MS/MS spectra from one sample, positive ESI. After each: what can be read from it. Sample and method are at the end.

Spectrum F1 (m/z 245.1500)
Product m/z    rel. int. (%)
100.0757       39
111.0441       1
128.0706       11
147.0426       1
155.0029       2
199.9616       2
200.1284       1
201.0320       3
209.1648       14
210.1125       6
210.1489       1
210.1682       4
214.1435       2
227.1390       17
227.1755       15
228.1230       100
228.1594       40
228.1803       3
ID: Best ion formula, uncertain: C11H21N2O4+. Estimated probability 0.80. Observed at 30.8 min.
Fragment ions: 228.1230 = C11H18NO4+ (NH3 lost) | 227.1390 = C11H19N2O3+ (H2O lost) | 210.1125 = C11H16NO3+ (H2O + NH3 lost) | 128.0706 = C6H10NO2+ | 100.0757 = C5H10NO+

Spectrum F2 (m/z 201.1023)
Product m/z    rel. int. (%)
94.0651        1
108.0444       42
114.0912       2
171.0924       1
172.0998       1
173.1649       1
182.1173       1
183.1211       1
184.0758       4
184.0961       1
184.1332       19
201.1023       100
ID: [M+H]+ of C12H12N2O, probably 4,4`-Oxydianiline, Nc1ccc(Oc2ccc(N)cc2)cc1. Estimated probability 0.90. Observed at 31.1 min.
Chance of each structure for C12H12N2O [M+H]+: 4,4`-Oxydianiline, Nc1ccc(Oc2ccc(N)cc2)cc1: 90% | not listed: 10%
Fragment ions: 201.1023 = C12H13N2O+ precursor | 184.0758 = C12H10NO+ (NH3 lost) | 108.0444 = C6H6NO+ (*Oc1ccc(N)cc1)

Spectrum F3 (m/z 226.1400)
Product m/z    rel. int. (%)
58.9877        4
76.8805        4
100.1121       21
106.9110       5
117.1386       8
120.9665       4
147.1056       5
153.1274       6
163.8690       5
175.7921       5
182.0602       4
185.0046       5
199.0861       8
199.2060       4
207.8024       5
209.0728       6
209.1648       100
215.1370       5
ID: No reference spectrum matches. No confident formula. Small ions: 100.1121 C6H14N+. Observed at 31.1 min.

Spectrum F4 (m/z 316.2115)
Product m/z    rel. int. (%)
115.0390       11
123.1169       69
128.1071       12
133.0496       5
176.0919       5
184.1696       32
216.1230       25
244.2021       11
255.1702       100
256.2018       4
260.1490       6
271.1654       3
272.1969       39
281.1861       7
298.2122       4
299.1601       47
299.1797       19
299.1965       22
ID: Best ion formula, uncertain: C16H30NO5+. Class: Fatty Acyls. Estimated probability 0.80. Observed at 31.5 min.
Fragment ions: 260.1490 = C12H22NO5+ (C4H8 lost) | 216.1230 = C10H18NO4+ | 184.1696 = C11H22NO+ | 176.0919 = C7H14NO4+ | 133.0496 = C5H9O4+ | 128.1071 = C7H14NO+ | 123.1169 = C9H15+ | 115.0390 = C5H7O3+

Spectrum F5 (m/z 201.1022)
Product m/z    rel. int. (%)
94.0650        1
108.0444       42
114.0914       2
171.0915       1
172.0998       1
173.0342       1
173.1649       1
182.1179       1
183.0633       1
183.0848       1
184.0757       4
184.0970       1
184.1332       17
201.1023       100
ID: [M+H]+ of C12H12N2O, probably 4,4`-Oxydianiline, Nc1ccc(Oc2ccc(N)cc2)cc1. Estimated probability 0.90. Observed at 31.7 min.
Chance of each structure for C12H12N2O [M+H]+: 4,4`-Oxydianiline, Nc1ccc(Oc2ccc(N)cc2)cc1: 90% | not listed: 10%
Fragment ions: 201.1023 = C12H13N2O+ precursor | 184.0757 = C12H10NO+ (NH3 lost) | 108.0444 = C6H6NO+ (*Oc1ccc(N)cc1)

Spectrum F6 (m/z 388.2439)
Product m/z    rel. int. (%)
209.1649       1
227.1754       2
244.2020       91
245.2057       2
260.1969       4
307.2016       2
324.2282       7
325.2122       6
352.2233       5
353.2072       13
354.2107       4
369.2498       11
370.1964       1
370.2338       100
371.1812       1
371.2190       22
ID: Best ion formula, uncertain: C18H34N3O6+. Estimated probability 0.74. Observed at 31.7 min.
Fragment ions: 371.2190 = C18H31N2O6+ (NH3 lost) | 370.2338 = C18H32N3O5+ (H2O lost) | 353.2072 = C18H29N2O5+ (H2O + NH3 lost) | 352.2233 = C18H30N3O4+ (2 H2O lost) | 325.2122 = C17H29N2O4+ (CH5NO2 lost) | 324.2282 = C17H30N3O3+ (CH2O2 + H2O lost) | 244.2020 = C12H26N3O2+

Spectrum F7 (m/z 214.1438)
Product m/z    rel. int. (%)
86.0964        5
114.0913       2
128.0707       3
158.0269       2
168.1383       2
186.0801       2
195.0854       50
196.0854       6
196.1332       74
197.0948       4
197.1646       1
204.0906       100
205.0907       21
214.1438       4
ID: Best ion formula, uncertain: C11H20NO3+. Some main peaks are unassigned, so the spectrum may be mixed. Observed at 31.9 min.

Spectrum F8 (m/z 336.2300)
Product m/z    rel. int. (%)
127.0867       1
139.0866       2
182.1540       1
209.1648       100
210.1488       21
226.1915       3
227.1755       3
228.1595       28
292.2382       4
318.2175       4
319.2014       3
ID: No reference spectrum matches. Tentative formulas, best first: C18H30N3O3+, score 0.66. If right, neutral C18H29N3O3, [M+H]+. Under C18H30N3O3+: fragments: 228.1595 C12H22NO3+, 210.1488 C12H20NO2+, 209.1648 C12H21N2O+. Observed at 32.1 min.

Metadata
Source given for the study: environmental samples
MS platform: LTQ Orbitrap Velos Pro
Health: hydraulic fracturing impacted
Setting: Laurel stream
Material: stream water
Time: day 0
Microcosm type: abiotic
Treatment: DBNPA biocide
Study: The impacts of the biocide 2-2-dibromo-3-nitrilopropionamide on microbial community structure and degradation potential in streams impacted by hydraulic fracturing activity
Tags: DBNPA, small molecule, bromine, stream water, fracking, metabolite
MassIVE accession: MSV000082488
